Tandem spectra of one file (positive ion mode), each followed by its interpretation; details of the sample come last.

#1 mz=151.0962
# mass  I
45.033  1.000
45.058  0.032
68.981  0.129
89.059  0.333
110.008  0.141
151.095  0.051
[M+H]+ of C6H14O4, probably Triethylene glycol, OCCOCCOCCO. Class: Organooxygen compounds. Confidence 0.75. It comes off at 0.6 min.
Peaks:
  45.033 = C2H5O+ (loss of C4H10O3)
  89.059 = C4H9O2+ (*CCOCCO)
  151.095 = precursor
Candidates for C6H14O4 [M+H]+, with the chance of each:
  Triethylene glycol, OCCOCCOCCO (75%)
  none of these (25%)

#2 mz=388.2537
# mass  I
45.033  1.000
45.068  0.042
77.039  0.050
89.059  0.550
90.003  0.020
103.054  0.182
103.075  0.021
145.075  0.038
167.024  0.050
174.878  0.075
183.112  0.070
[M+NH4]+ of C16H34O9, probably Octaethylene glycol, OCCOCCOCCOCCOCCOCCOCCOCCO. Confidence 0.77. It comes off at 1.3 min.
Peaks:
  45.033 = C2H5O+
  77.039 = C6H5+
  89.059 = C4H9O2+ (*CCOCCO)
  103.054 = C8H7+
Candidates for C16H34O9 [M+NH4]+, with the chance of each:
  Octaethylene glycol, OCCOCCOCCOCCOCCOCCOCCOCCO (77%)
  none of these (23%)

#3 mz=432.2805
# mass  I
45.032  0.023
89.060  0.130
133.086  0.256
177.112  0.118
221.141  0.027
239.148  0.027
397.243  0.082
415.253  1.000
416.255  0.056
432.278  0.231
Likely Nonaethylene glycol, OCCOCCOCCOCCOCCOCCOCCOCCOCCO or a close isomer (C18H38O10, [M+NH4]+). Confidence 0.82. It comes off at 1.3 min.
Peaks:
  89.060 = C4H9O2+
  133.086 = C6H13O3+
  177.112 = C8H17O4+
  397.243 = C18H37O9+ (loss of H2O + NH3)
  415.253 = C18H39O10+ (loss of NH3)
  432.278 = precursor
Candidates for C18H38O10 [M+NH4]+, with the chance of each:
  Nonaethylene glycol, OCCOCCOCCOCCOCCOCCOCCOCCOCCO (48%)
  none of these (52%)

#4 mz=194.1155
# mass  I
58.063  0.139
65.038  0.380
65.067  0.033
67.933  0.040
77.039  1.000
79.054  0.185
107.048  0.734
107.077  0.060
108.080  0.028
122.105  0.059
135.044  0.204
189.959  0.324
Low-mass fragments fit 79.054 C6H7+, 65.038 C5H5+. Formula: undetermined. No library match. It comes off at 1.4 min.

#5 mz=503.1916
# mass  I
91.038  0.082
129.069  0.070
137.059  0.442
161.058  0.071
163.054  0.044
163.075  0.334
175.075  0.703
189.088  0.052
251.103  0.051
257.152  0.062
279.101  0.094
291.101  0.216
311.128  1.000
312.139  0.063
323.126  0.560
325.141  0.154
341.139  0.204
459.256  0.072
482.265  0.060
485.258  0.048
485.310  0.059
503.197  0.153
[M+H-H2O]+ of C26H32O11; a weak lead is COc1cc(C2Oc3c(OC)cc(C=CCOC4OC(CO)C(O)C(O)C4O)cc3C2CO)ccc1O or something close to it. Confidence 0.51. It comes off at 1.5 min.
Peaks:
  91.038 = C3H7O3+
  129.069 = C10H9+
  137.059 = C8H9O2+
  163.054 = C13H7+
  163.075 = C10H11O2+
  175.075 = C11H11O2+
  257.152 = C17H21O2+
  279.101 = C18H15O3+
  291.101 = C19H15O3+
  311.128 = C19H19O4+ (loss of C7H12O6)
  323.126 = C20H19O4+ (loss of C6H12O6)
  325.141 = C20H21O4+ (loss of C6H10O6)
  341.139 = C20H21O5+ (loss of C6H10O5)
Candidates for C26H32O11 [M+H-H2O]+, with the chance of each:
  Dehydrodiconiferyl alcohol 4-O-beta-D-glucopyranoside, COc1cc(C2Oc3c(OC)cc(C=CCO)cc3C2CO)ccc1OC1OC(CO)C(O)C(O)C1O (22%)
  COc1cc(C2Oc3c(OC)cc(C=CCOC4OC(CO)C(O)C(O)C4O)cc3C2CO)ccc1O (8%)
  COc1cc(C2Oc3c(OC)cc(C=CCO)cc3C2COC2OC(CO)C(O)C(O)C2O)ccc1O (4%)
  COc1cc(C2Oc3c(ccc(C=CCO)c3OC)C2COC2OC(CO)C(O)C(O)C2O)ccc1O (3%)
  none of these (63%)

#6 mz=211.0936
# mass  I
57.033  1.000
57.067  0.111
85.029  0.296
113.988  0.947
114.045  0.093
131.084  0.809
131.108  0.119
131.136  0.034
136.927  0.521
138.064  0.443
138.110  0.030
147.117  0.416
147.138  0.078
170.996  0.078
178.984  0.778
Best ion formula, uncertain: C9H16NaO4+. This scan alone may not settle the call. Much of the strong signal is not assigned to this ion. It comes off at 1.5 min.

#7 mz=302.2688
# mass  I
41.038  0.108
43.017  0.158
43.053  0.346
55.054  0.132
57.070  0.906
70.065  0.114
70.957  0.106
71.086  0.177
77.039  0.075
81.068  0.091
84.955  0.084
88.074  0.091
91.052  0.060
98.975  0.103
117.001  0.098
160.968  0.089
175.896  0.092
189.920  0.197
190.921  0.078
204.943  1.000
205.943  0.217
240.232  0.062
Best ion formula, uncertain: C17H36NO3+. Confidence 0.86. It comes off at 1.5 min.
Peaks:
  41.038 = C3H5+
  43.017 = C2H3O+
  43.053 = C3H7+
  55.054 = C4H7+
  57.070 = C4H9+
  70.065 = C4H8N+
  71.086 = C5H11+
  77.039 = C6H5+
  240.232 = C15H30NO+ (loss of C2H6O2)

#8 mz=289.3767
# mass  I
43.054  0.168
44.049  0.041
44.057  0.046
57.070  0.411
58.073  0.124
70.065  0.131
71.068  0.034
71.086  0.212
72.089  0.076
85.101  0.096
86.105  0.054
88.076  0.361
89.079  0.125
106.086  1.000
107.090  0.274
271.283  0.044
Low-mass fragments fit 88.076 C4H10NO+, 85.101 C6H13+, 71.086 C5H11+, 70.065 C4H8N+, 57.070 C4H9+, 43.054 C3H7+. Formula: undetermined. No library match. It comes off at 1.6 min.

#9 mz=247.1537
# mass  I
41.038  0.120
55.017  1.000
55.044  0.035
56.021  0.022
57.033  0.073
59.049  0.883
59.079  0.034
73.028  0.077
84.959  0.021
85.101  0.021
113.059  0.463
Likely formula C12H22O5 ([M+H]+, ion C12H23O5+). Confidence 0.78. It comes off at 1.6 min.
Peaks:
  41.038 = C3H5+
  55.017 = C3H3O+ (loss of C9H20O4)
  57.033 = C3H5O+ (loss of C9H18O4)
  59.049 = C3H7O+ (loss of C9H16O4)
  73.028 = C3H5O2+ (loss of C9H18O3)
  113.059 = C6H9O2+ (loss of C6H14O3)

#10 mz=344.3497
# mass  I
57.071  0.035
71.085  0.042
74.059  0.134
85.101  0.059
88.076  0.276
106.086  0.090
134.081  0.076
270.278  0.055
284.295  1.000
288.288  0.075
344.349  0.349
Best ion formula, uncertain: C21H46NO2+. Confidence 0.67. It comes off at 1.9 min.
Peaks:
  71.085 = C5H11+
  74.059 = C3H8NO+
  85.101 = C6H13+
  88.076 = C4H10NO+
  106.086 = C4H12NO2+
  270.278 = C17H36NO+ (loss of C4H10O)
  284.295 = C18H38NO+ (loss of C3H8O)
  288.288 = C17H38NO2+ (loss of C4H8)
  344.349 = precursor

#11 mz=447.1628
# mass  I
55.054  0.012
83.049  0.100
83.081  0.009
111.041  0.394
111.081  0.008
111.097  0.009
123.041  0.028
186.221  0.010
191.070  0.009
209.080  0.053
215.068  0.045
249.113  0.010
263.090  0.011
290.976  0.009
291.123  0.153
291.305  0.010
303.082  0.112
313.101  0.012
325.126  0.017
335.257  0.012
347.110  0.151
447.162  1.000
Likely formula C21H28O9 ([M+Na]+, ion C21H28NaO9+). Confidence 0.88. It comes off at 2.1 min.
Peaks:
  83.049 = C5H7O+
  111.041 = C4H8NaO2+
  123.041 = C5H8NaO2+
  209.080 = C11H13O4+
  215.068 = C11H12NaO3+
  291.123 = C16H19O5+ (loss of C5H9NaO4)
  303.082 = C14H16NaO6+ (loss of C7H12O3)
  447.162 = precursor
Candidates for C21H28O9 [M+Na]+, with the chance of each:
  CC=C(C)C(=O)OC(c1cc(OC)c2c(c1)OCO2)C(C)OC(=O)C(C)(O)C(C)O (in silico) (16%)
  none of these (84%)

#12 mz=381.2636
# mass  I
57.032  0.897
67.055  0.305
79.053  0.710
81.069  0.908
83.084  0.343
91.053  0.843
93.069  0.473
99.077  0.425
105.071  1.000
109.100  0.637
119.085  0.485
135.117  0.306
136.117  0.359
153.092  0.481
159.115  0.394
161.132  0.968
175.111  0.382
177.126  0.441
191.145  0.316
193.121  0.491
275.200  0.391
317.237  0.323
Best ion formula, uncertain: C22H37O5+. Confidence 0.74. It comes off at 2.8 min.
Peaks:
  57.032 = C3H5O+
  67.055 = C5H7+
  79.053 = C6H7+
  81.069 = C6H9+
  91.053 = C7H7+
  93.069 = C7H9+
  105.071 = C8H9+
  109.100 = C8H13+
  119.085 = C9H11+
  135.117 = C10H15+
  153.092 = C9H13O2+
  161.132 = C12H17+
  175.111 = C12H15O+
  177.126 = C12H17O+
  193.121 = C12H17O2+ (loss of C10H20O3)
  275.200 = C18H27O2+ (loss of C4H10O3)
Candidates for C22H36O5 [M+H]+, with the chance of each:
  Limaprost, CCCCC(C)CC(O)C=CC1C(O)CC(=O)C1CCCCC=CC(=O)O (26%)
  none of these (74%)

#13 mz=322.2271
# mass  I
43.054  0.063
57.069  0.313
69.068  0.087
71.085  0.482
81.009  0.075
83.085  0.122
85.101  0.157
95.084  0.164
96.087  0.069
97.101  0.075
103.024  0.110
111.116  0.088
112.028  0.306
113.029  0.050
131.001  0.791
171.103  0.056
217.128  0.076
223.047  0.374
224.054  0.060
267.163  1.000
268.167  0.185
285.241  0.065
Low-mass fragments fit 111.116 C8H15+, 97.101 C7H13+, 85.101 C6H13+, 83.085 C6H11+, 71.085 C5H11+, 57.069 C4H9+, 43.054 C3H7+. Formula: undetermined. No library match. It comes off at 3.5 min.

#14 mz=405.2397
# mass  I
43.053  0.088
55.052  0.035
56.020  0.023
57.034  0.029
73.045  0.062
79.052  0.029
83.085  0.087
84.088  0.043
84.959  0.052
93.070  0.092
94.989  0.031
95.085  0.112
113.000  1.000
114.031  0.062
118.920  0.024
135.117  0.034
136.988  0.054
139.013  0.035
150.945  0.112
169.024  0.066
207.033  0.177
Low-mass fragments fit 95.085 C7H11+, 93.070 C7H9+, 83.085 C6H11+, 43.053 C3H7+. Formula: undetermined. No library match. It comes off at 3.6 min.

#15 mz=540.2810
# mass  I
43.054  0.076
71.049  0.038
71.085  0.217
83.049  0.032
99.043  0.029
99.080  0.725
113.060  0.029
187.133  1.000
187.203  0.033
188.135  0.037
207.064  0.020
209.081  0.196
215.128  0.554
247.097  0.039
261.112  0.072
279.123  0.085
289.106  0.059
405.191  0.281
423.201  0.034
Likely formula C27H38O10 ([M+NH4]+, ion C27H42NO10+). Confidence 0.89. It comes off at 3.7 min.
Peaks:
  43.054 = C3H7+
  71.085 = C5H11+
  99.080 = C6H11O+
  187.133 = C10H19O3+
  209.081 = C11H13O4+
  215.128 = C11H19O4+
  261.112 = C15H17O4+
  279.123 = C15H19O5+
  289.106 = C16H17O5+
  405.191 = C22H29O7+ (loss of C5H13NO3)
Candidates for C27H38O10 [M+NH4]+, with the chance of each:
  Neohelmanthicin C, CC=C(C)C(=O)OC(c1cc(OC)c2c(c1)OCO2)C(C)OC(=O)C(C)(O)C(C)OC(=O)CCCCC (48%)
  none of these (52%)

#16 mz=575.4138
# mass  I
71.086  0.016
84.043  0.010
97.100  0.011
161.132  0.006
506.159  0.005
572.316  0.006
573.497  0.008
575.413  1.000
Likely formula C29H60O9 ([M+Na]+, ion C29H60NaO9+). Class: Organooxygen compounds. Another ion of the same compound would help confirm this. Confidence 0.90. It comes off at 3.9 min.
Peaks:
  71.086 = C5H11+
  97.100 = C7H13+
  161.132 = C12H17+
  575.413 = precursor

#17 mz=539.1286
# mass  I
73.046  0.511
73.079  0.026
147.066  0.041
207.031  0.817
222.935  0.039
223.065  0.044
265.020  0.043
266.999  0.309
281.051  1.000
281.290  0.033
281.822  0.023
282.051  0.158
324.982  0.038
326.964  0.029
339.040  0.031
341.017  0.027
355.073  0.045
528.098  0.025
Reads as siloxane background ion. Confidence 0.95. It comes off at 3.9 min.

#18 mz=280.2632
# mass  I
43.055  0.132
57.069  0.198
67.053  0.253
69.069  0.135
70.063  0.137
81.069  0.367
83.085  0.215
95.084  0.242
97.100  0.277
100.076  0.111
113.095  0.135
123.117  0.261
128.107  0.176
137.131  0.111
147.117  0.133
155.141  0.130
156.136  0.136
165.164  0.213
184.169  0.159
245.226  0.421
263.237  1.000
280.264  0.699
Tentatively the lipid FA 18:2 amide (C18H33NO, [M+H]+). Confidence 0.66. It comes off at 3.9 min.
Peaks:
  43.055 = C3H7+
  57.069 = C4H9+
  67.053 = C5H7+
  69.069 = C5H9+
  81.069 = C6H9+ (loss of C12H25NO)
  83.085 = C6H11+ (loss of C12H23NO)
  95.084 = C7H11+ (loss of C11H23NO)
  97.100 = C7H13+ (loss of C11H21NO)
  100.076 = C5H10NO+ (loss of C13H24)
  113.095 = C7H13O+ (loss of C11H21N)
  123.117 = C9H15+ (loss of C9H19NO)
  128.107 = C7H14NO+ (loss of C11H20)
  137.131 = C10H17+ (loss of C8H17NO)
  147.117 = C11H15+ (loss of C7H19NO)
  165.164 = C12H21+ (loss of C6H13NO)
  184.169 = C11H22NO+ (loss of C7H12)
  245.226 = C18H29+ (loss of H2O + NH3)
  263.237 = C18H31O+ (loss of NH3)
  280.264 = precursor

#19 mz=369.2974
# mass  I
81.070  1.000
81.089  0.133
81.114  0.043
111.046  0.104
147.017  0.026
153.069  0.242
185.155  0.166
Low-mass fragments fit 81.070 C6H9+. Tentative formulas, best first: C22H41O4+ (score 0.22, explains 48%). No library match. It comes off at 4.6 min.

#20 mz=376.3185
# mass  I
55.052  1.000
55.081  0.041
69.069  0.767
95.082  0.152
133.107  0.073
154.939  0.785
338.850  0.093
Composition C22H43NNaO2+; not identified further. Another ion of the same compound would help confirm this. Much of the strong signal is not assigned to this ion. It comes off at 4.6 min.

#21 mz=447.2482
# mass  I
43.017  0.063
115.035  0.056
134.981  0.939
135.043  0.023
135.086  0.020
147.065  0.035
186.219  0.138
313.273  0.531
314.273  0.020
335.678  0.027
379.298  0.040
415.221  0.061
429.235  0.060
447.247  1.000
[M+Na]+ of C20H41O7P; a weak lead is CCCCCCCCCCCCCCCC(=O)OCC(O)COP(=O)(O)OC or something close to it. This scan alone may not settle the call. Confidence 0.58. It comes off at 5.1 min.
Peaks:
  43.017 = C2H3O+
  134.981 = CH5NaO4P+
  313.273 = C19H37O3+ (loss of CH4NaO4P)
  415.221 = C19H37NaO6P+ (loss of CH4O)
  429.235 = C20H39NaO6P+ (loss of H2O)
  447.247 = precursor
Candidates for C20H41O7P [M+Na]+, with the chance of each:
  CCCCCCCCCCCCCCCC(=O)OCC(O)COP(=O)(O)OC (58%)
  none of these (42%)

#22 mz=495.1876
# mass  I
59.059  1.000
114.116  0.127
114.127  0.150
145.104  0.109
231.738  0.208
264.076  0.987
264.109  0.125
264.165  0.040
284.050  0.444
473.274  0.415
Best ion formula, uncertain: C21H38KNaO7P+. Another ion of the same compound would help confirm this. It comes off at 5.5 min.

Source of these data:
Sample origin: Thapsia garganica
Preparation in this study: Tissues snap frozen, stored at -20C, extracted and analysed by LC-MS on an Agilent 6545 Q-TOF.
Study: Thapsia Chemical Defense
